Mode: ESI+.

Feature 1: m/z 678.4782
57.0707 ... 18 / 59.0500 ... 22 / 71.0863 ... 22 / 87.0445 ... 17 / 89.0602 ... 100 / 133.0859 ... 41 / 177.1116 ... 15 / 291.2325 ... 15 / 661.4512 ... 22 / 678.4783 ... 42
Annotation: Tentatively CC(C)CCCCCCc1ccc(OCCOCCOCCOCCOCCOCCOCCOCCOCCOCCO)cc1 or a related isomer (C35H64O11, [M+NH4]+). Likely class: Phenol ethers. tR 185 s.
Peaks: m/z 678.4783 C35H68NO11+ precursor; m/z 291.2325 C19H31O2+; m/z 133.0859 C6H13O3+; m/z 89.0602 C4H9O2+; m/z 87.0445 C4H7O2+; m/z 71.0863 C5H11+; m/z 59.0500 C3H7O+; m/z 57.0707 C4H9+
Structure candidates for C35H64O11 [M+NH4]+, most likely first: CCCCCCCCCc1ccc(OCCOCCOCCOCCOCCOCCOCCOCCOCCOCCO)cc1 29%; CCCCCCC(C)(C)c1ccc(OCCOCCOCCOCCOCCOCCOCCOCCOCCOCCO)cc1 14%; CC(C)C(C)CC(C)(C)c1ccc(OCCOCCOCCOCCOCCOCCOCCOCCOCCOCCO)cc1 6%; CC(C)CCCCCCc1ccc(OCCOCCOCCOCCOCCOCCOCCOCCOCCOCCO)cc1 3%; not listed 48%

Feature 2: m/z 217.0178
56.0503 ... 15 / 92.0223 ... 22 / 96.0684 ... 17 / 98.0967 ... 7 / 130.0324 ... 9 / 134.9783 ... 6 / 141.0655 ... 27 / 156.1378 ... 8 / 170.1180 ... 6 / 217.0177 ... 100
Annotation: No confident match or formula. tR 186 s.

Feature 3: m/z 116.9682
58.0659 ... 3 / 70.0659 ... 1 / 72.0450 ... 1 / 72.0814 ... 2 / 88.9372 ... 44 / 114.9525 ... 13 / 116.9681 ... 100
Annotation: Likely inorganic or metal-containing ion. tR 186 s.

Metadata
Sample origin: Homo sapiens
MS platform: Q-Exactive MS
Study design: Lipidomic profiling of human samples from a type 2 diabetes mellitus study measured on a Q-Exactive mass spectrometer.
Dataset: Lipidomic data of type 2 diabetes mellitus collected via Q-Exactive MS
Tags: metabolomics
MassIVE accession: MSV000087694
